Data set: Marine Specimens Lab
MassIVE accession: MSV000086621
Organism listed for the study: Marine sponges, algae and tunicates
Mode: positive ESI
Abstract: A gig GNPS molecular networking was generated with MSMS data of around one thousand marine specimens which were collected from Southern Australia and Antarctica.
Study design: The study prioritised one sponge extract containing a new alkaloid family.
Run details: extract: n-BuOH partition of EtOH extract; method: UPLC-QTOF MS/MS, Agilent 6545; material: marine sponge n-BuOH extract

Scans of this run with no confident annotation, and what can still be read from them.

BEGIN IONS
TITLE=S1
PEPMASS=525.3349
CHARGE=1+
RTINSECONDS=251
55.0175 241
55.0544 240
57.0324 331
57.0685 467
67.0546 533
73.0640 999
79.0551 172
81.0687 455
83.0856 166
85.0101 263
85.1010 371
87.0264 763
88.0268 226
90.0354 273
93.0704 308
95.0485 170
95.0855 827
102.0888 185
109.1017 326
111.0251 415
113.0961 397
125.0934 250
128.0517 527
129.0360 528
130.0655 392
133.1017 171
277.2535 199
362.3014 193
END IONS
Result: Low-mass fragments fit 133.1017 C10H13+, 130.0655 C9H8N+, 109.1017 C8H13+, 95.0855 C7H11+, 93.0704 C7H9+, 85.1010 C6H13+, 83.0856 C6H11+, 79.0551 C6H7+, 67.0546 C5H7+, 57.0685 C4H9+, 57.0324 C3H5O+, 55.0544 C4H7+, 55.0175 C3H3O+. Commonly read as 130.0655 (indole methylene), though other structures fit. Candidate ion formulas, none certain: C28H49N2O5S+, score 0.27.

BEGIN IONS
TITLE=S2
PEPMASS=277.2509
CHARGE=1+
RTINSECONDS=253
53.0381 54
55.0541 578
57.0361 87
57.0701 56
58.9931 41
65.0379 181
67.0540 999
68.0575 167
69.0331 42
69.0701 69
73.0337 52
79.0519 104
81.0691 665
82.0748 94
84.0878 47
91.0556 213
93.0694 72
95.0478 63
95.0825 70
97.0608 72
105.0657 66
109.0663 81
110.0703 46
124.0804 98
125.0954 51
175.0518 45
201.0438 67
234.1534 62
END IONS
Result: Ion formula probably C19H33O+. Estimated probability 0.87.
Annotated peaks: 125.0954 = C8H13O+; 95.0478 = C6H7O+; 93.0694 = C7H9+; 91.0556 = C7H7+; 81.0691 = C6H9+; 69.0701 = C5H9+; 69.0331 = C4H5O+; 67.0540 = C5H7+; 65.0379 = C5H5+; 57.0701 = C4H9+; 55.0541 = C4H7+; 53.0381 = C4H5+

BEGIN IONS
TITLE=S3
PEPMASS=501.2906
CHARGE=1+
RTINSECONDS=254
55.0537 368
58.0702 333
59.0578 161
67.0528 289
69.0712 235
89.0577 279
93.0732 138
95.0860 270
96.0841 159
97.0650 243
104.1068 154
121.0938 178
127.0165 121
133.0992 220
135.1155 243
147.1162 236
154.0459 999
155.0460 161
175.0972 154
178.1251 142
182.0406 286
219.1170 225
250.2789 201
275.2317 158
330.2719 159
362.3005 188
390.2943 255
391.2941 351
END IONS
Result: Low-mass fragments fit 104.1068 C5H14NO+, 95.0860 C7H11+, 69.0712 C5H9+, 55.0537 C4H7+. Commonly read as 104.1068 (choline), though other structures fit.

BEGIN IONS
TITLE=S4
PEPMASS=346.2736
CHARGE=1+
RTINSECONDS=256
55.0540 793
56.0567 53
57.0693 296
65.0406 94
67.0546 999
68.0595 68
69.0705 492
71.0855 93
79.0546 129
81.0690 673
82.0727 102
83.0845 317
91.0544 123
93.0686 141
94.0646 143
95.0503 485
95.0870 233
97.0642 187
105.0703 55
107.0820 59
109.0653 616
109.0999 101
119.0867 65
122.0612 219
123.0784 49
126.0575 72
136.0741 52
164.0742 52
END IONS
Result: Ion formula probably C22H36NO2+. Estimated probability 0.65.
Annotated peaks: 136.0741 = C8H10NO+; 122.0612 = C7H8NO+; 119.0867 = C9H11+; 109.0999 = C8H13+; 109.0653 = C7H9O+; 105.0703 = C8H9+; 97.0642 = C6H9O+; 95.0503 = C6H7O+; 94.0646 = C6H8N+; 93.0686 = C7H9+; 91.0544 = C7H7+; 83.0845 = C6H11+; 81.0690 = C6H9+; 79.0546 = C6H7+; 71.0855 = C5H11+; 69.0705 = C5H9+; 67.0546 = C5H7+; 57.0693 = C4H9+; 55.0540 = C4H7+

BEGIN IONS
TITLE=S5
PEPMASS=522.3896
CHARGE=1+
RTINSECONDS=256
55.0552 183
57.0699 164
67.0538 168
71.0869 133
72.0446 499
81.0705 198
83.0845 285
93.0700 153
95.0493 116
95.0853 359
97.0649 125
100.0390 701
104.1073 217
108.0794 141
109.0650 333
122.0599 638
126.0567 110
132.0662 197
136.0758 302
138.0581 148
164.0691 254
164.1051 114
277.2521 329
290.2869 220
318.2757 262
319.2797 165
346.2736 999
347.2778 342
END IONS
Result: Low-mass fragments fit 104.1073 C5H14NO+, 95.0853 C7H11+, 93.0700 C7H9+, 83.0845 C6H11+, 81.0705 C6H9+, 72.0446 C3H6NO+, 71.0869 C5H11+, 57.0699 C4H9+, 55.0552 C4H7+. Commonly read as 104.1073 (choline), though other structures fit. Candidate ion formulas, none certain: C27H57NO6P+, score 0.44; C29H52N3O5+, score 0.12.

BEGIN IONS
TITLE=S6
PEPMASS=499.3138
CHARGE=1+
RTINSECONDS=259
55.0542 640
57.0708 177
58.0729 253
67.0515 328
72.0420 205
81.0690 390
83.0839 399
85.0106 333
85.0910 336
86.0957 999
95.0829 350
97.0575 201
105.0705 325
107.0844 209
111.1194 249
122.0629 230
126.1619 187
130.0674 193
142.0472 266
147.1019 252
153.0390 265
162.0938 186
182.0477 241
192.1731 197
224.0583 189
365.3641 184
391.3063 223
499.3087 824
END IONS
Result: Low-mass fragments fit 105.0705 C8H9+, 86.0957 C5H12N+, 57.0708 C4H9+, 55.0542 C4H7+. Commonly read as 86.0957 (leucine or isoleucine immonium), though other structures fit.

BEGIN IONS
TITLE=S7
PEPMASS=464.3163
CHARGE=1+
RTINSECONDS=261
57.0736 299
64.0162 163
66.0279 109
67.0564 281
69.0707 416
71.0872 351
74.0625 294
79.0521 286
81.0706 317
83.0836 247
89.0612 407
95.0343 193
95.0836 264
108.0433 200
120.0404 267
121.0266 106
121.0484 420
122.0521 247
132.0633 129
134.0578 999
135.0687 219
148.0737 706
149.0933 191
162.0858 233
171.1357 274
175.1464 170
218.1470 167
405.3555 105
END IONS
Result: Low-mass fragments fit 81.0706 C6H9+, 69.0707 C5H9+.

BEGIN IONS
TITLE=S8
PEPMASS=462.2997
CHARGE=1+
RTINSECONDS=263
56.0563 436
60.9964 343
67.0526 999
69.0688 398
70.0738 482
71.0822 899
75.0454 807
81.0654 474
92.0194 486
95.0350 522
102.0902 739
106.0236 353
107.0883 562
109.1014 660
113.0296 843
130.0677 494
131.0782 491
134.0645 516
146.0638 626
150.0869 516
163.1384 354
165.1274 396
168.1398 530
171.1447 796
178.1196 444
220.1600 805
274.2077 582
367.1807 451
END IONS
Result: Low-mass fragments fit 109.1014 C8H13+, 75.0454 C3H7O2+, 69.0688 C5H9+.

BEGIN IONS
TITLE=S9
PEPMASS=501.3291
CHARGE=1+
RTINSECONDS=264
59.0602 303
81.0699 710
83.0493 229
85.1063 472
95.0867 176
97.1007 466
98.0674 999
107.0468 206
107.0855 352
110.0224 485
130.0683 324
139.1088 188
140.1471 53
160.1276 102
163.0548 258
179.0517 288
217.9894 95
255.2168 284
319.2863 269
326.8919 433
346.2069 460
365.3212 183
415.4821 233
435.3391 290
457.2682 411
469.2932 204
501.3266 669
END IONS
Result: Ion formula C25H51NaO6P+; adduct and structure open. This ion alone may not settle the call.

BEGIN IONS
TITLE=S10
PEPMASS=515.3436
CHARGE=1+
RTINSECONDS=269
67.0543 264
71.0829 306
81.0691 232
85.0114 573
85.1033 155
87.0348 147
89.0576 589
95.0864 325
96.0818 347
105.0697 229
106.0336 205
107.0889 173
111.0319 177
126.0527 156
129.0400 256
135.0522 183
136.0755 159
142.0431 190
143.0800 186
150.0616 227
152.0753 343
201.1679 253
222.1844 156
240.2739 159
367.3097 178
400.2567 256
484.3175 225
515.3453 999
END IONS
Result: Low-mass fragments fit 105.0697 C8H9+, 96.0818 C6H10N+, 95.0864 C7H11+, 67.0543 C5H7+.

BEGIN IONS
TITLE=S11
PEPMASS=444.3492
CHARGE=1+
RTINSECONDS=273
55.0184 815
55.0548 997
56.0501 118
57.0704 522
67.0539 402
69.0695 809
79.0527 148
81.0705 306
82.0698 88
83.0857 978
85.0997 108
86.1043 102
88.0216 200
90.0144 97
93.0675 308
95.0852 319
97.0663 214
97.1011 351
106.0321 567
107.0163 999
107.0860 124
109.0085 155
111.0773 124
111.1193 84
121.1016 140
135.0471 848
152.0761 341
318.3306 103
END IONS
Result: Candidate ion formulas, none certain: C25H50NO3S+, score 0.61. The first would be C25H49NO3S as [M+H]+. Assuming C25H50NO3S+: assigned ions: 135.0471 C5H11O2S+, 121.1016 C9H13+, 107.0860 C8H11+, 107.0163 C3H7O2S+, 106.0321 C3H8NOS+, 97.1011 C7H13+, 95.0852 C7H11+, 88.0216 C3H6NS+, 85.0997 C6H13+, 83.0857 C6H11+, 81.0705 C6H9+, 79.0527 C6H7+, 69.0695 C5H9+, 67.0539 C5H7+, 57.0704 C4H9+, 56.0501 C3H6N+, 55.0548 C4H7+, 55.0184 C3H3O+.

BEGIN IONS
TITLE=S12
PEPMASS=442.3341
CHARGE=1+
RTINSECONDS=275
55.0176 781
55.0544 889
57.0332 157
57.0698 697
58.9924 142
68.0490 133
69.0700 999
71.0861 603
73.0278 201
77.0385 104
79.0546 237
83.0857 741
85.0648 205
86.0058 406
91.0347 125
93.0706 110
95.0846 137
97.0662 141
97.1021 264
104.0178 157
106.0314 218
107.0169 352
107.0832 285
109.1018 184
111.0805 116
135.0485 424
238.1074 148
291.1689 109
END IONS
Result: Candidate ion formulas, none certain: C25H48NO3S+, score 0.59. The first would be C25H47NO3S as [M+H]+. Assuming C25H48NO3S+: fragment formulas: 135.0485 C5H11O2S+, 111.0805 C7H11O+, 109.1018 C8H13+, 107.0169 C3H7O2S+, 106.0314 C3H8NOS+, 104.0178 C3H6NOS+, 97.1021 C7H13+, 95.0846 C7H11+, 93.0706 C7H9+, 86.0058 C3H4NS+, 85.0648 C5H9O+, 83.0857 C6H11+, 79.0546 C6H7+, 77.0385 C6H5+, 73.0278 C3H5O2+, 71.0861 C5H11+, 69.0700 C5H9+, 68.0490 C4H6N+, 57.0698 C4H9+, 57.0332 C3H5O+, 55.0544 C4H7+, 55.0176 C3H3O+.

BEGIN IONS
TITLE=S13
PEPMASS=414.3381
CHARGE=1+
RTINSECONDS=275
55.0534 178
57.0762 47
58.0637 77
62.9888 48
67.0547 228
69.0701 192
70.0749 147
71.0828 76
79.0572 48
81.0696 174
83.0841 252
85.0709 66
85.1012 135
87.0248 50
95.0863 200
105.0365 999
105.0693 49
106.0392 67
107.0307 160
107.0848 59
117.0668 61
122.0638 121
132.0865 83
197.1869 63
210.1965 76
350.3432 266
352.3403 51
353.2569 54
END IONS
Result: Low-mass fragments fit 95.0863 C7H11+, 85.1012 C6H13+, 83.0841 C6H11+, 69.0701 C5H9+, 67.0547 C5H7+, 58.0637 C3H8N+, 55.0534 C4H7+. Candidate ion formulas, none certain: C24H48NO2S+, score 0.21.

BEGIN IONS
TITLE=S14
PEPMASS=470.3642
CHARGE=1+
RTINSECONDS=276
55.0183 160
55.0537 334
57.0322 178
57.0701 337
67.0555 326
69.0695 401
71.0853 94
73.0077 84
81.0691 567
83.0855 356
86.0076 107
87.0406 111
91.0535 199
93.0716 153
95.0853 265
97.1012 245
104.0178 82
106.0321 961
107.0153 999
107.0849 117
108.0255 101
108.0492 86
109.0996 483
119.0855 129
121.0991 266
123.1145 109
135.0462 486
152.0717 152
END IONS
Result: Candidate ion formulas, none certain: C27H52NO3S+, score 0.72. The first would be C27H51NO3S as [M+H]+. Assuming C27H52NO3S+: fragment formulas: 152.0717 C8H10NO2+, 135.0462 C5H11O2S+, 119.0855 C9H11+, 109.0996 C8H13+, 107.0849 C8H11+, 107.0153 C3H7O2S+, 106.0321 C3H8NOS+, 104.0178 C3H6NOS+, 97.1012 C7H13+, 95.0853 C7H11+, 91.0535 C7H7+, 83.0855 C6H11+, 81.0691 C6H9+, 71.0853 C5H11+, 69.0695 C5H9+, 67.0555 C5H7+, 57.0701 C4H9+, 57.0322 C3H5O+, 55.0537 C4H7+, 55.0183 C3H3O+.

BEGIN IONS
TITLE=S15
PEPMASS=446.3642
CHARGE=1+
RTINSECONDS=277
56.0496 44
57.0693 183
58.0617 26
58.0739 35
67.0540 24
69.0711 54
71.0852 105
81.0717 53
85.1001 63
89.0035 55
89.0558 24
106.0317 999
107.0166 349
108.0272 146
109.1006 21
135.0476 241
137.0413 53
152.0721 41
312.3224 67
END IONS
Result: Candidate ion formulas, none certain: C25H52NO3S+, score 0.50. The first would be C25H51NO3S as [M+H]+. Assuming C25H52NO3S+: fragments: 137.0413 C8H9S+, 135.0476 C5H11O2S+, 107.0166 C3H7O2S+, 106.0317 C3H8NOS+, 85.1001 C6H13+, 71.0852 C5H11+, 69.0711 C5H9+, 57.0693 C4H9+, 56.0496 C3H6N+.
